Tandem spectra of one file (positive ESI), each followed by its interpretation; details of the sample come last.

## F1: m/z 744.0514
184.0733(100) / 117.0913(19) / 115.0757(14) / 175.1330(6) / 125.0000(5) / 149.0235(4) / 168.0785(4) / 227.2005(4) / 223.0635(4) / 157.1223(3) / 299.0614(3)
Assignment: Small ions: 117.0913 C6H13O2+, 115.0757 C6H11O2+. Eluted at 56.9 min.

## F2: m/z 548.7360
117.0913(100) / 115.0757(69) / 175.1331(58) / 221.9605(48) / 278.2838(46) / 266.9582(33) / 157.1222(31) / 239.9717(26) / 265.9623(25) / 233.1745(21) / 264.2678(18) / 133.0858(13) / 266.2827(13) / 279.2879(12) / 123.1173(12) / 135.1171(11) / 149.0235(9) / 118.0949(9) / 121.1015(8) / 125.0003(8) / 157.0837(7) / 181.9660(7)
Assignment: Small ions: 135.1171 C10H15+, 123.1173 C9H15+, 121.1015 C9H13+, 117.0913 C6H13O2+, 115.0757 C6H11O2+. Eluted at 56.9 min.

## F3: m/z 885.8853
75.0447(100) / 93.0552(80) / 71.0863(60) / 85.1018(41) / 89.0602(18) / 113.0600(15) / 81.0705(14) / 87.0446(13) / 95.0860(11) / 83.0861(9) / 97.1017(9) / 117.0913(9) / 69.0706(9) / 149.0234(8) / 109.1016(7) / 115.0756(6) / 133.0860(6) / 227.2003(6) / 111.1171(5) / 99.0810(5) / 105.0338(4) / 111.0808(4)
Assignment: Small ions: 117.0913 C6H13O2+, 115.0756 C6H11O2+, 113.0600 C6H9O2+, 111.1171 C8H15+, 109.1016 C8H13+, 97.1017 C7H13+, 95.0860 C7H11+, 93.0552 C3H9O3+, 89.0602 C4H9O2+, 87.0446 C4H7O2+, 85.1018 C6H13+, 83.0861 C6H11+, 81.0705 C6H9+, 75.0447 C3H7O2+, 71.0863 C5H11+, 69.0706 C5H9+. Eluted at 57.0 min.

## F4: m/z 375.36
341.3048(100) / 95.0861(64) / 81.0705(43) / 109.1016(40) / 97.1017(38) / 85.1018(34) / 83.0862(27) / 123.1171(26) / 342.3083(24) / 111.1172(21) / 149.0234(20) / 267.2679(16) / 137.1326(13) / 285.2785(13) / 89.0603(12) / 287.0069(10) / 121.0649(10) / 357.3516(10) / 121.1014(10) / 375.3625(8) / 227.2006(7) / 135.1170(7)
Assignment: Small ions: 135.1170 C10H15+, 123.1171 C9H15+, 121.1014 C9H13+, 111.1172 C8H15+, 109.1016 C8H13+, 97.1017 C7H13+, 95.0861 C7H11+, 89.0603 C4H9O2+, 85.1018 C6H13+, 83.0862 C6H11+, 81.0705 C6H9+. Eluted at 57.0 min.

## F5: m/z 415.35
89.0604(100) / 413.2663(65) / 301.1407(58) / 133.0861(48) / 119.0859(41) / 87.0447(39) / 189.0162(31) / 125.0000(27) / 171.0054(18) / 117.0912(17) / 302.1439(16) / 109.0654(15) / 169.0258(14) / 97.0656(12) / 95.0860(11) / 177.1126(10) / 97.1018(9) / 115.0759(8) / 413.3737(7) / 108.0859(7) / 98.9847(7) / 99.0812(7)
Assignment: Small ions: 169.0258 C6H5N2O4+, 119.0859 C9H11+, 115.0759 C6H11O2+, 109.0654 C7H9O+, 99.0812 C6H11O+, 97.1018 C7H13+, 97.0656 C6H9O+, 95.0860 C7H11+, 89.0604 C4H9O2+, 87.0447 C4H7O2+. Eluted at 57.0 min.

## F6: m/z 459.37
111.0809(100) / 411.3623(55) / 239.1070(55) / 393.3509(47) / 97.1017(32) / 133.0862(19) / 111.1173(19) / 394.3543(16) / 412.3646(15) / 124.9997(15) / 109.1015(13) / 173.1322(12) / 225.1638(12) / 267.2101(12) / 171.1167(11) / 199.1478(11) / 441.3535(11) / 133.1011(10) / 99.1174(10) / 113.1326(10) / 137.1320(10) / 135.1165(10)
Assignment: Small ions: 113.1326 C8H17+, 111.1173 C8H15+, 111.0809 C7H11O+, 109.1015 C8H13+, 99.1174 C7H15+, 97.1017 C7H13+. Eluted at 57.1 min.

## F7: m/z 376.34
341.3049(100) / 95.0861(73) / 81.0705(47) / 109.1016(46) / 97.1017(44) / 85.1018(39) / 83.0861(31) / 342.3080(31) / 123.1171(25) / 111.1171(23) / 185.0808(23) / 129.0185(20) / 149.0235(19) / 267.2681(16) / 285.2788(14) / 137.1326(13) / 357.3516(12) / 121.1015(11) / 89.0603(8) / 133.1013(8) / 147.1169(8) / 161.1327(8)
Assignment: Small ions: 161.1327 C12H17+, 123.1171 C9H15+, 121.1015 C9H13+, 111.1171 C8H15+, 109.1016 C8H13+, 97.1017 C7H13+, 95.0861 C7H11+, 89.0603 C4H9O2+, 85.1018 C6H13+, 83.0861 C6H11+, 81.0705 C6H9+. Eluted at 57.1 min.

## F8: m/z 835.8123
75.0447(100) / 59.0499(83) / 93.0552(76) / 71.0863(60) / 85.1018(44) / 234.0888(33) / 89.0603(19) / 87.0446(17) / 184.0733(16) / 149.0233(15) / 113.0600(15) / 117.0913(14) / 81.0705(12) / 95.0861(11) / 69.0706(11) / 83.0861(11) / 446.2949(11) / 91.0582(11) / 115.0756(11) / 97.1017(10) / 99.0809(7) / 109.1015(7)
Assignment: Small ions: 117.0913 C6H13O2+, 115.0756 C6H11O2+, 113.0600 C6H9O2+, 109.1015 C8H13+, 99.0809 C6H11O+, 97.1017 C7H13+, 95.0861 C7H11+, 93.0552 C3H9O3+, 89.0603 C4H9O2+, 87.0446 C4H7O2+, 85.1018 C6H13+, 83.0861 C6H11+, 81.0705 C6H9+, 75.0447 C3H7O2+, 71.0863 C5H11+, 69.0706 C5H9+, 59.0499 C3H7O+. Eluted at 57.1 min.

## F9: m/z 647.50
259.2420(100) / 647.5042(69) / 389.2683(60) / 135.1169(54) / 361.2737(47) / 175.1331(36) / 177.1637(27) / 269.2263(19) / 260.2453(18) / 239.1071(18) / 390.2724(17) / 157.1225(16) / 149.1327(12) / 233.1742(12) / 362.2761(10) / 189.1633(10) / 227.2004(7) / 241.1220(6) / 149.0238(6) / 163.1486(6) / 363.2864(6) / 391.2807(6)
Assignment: Small ions: 163.1486 C12H19+, 149.1327 C11H17+, 135.1169 C10H15+. Eluted at 57.1 min.

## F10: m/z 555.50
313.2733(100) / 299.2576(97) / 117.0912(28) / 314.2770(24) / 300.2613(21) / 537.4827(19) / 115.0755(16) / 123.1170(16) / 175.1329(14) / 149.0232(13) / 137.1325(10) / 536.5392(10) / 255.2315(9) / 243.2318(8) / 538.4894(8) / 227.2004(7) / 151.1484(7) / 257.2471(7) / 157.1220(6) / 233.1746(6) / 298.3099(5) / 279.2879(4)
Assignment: Small ions: 151.1484 C11H19+, 123.1170 C9H15+, 117.0912 C6H13O2+. Eluted at 57.1 min.

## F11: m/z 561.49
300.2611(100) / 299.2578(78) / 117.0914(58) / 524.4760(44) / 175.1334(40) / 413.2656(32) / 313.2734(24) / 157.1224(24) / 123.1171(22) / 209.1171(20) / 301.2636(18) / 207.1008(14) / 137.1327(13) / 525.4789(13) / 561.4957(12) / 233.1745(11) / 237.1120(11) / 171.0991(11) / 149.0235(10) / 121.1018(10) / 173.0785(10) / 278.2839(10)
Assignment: Small ions: 137.1327 C10H17+, 123.1171 C9H15+, 121.1018 C9H13+, 117.0914 C6H13O2+. Eluted at 57.1 min.

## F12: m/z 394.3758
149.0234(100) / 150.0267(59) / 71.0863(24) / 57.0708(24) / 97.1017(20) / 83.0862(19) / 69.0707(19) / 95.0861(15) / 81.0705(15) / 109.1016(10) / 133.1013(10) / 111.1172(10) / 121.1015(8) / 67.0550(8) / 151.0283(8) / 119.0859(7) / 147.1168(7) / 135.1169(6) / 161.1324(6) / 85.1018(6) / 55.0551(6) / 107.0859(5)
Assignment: Small ions: 135.1169 C10H15+, 121.1015 C9H13+, 119.0859 C9H11+, 111.1172 C8H15+, 109.1016 C8H13+, 107.0859 C8H11+, 97.1017 C7H13+, 95.0861 C7H11+, 85.1018 C6H13+, 83.0862 C6H11+, 81.0705 C6H9+, 71.0863 C5H11+, 69.0707 C5H9+, 67.0550 C5H7+, 57.0708 C4H9+, 55.0551 C4H7+. Eluted at 57.1 min.

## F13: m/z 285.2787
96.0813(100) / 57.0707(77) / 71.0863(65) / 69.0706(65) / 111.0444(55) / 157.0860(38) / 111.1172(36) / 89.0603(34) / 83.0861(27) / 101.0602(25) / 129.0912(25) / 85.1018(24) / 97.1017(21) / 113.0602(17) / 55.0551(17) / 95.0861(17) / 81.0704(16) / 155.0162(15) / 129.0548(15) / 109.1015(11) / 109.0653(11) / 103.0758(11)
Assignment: Small ions: 129.0912 C7H13O2+, 111.1172 C8H15+, 103.0758 C5H11O2+, 101.0602 C5H9O2+, 97.1017 C7H13+, 89.0603 C4H9O2+, 85.1018 C6H13+, 83.0861 C6H11+, 81.0704 C6H9+, 71.0863 C5H11+, 69.0706 C5H9+, 57.0707 C4H9+, 55.0551 C4H7+. Eluted at 57.2 min.

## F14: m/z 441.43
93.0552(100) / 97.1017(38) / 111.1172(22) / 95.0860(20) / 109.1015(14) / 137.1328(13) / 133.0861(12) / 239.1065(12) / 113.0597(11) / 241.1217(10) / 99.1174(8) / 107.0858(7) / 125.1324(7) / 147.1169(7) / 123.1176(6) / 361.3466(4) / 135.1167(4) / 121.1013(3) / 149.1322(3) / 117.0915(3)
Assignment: Small ions: 137.1328 C10H17+, 123.1176 C9H15+, 111.1172 C8H15+, 109.1015 C8H13+, 107.0858 C8H11+, 99.1174 C7H15+, 97.1017 C7H13+, 95.0860 C7H11+, 93.0552 C3H9O3+. Eluted at 57.2 min.

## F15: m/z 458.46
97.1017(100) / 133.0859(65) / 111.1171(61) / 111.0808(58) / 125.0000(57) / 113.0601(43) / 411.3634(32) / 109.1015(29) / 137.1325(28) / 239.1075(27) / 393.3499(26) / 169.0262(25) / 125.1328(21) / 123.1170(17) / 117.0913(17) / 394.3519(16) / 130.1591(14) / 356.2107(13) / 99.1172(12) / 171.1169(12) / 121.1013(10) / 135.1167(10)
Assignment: Small ions: 125.1328 C9H17+, 123.1170 C9H15+, 121.1013 C9H13+, 117.0913 C6H13O2+, 113.0601 C6H9O2+, 111.1171 C8H15+, 111.0808 C7H11O+, 109.1015 C8H13+, 99.1172 C7H15+, 97.1017 C7H13+. Eluted at 57.2 min.

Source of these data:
Source: Theonella swinhoei
MS platform: Q Exactive
Preparation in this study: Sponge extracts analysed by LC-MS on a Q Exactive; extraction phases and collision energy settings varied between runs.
Title: Theonella swinhoei (white chemotype)
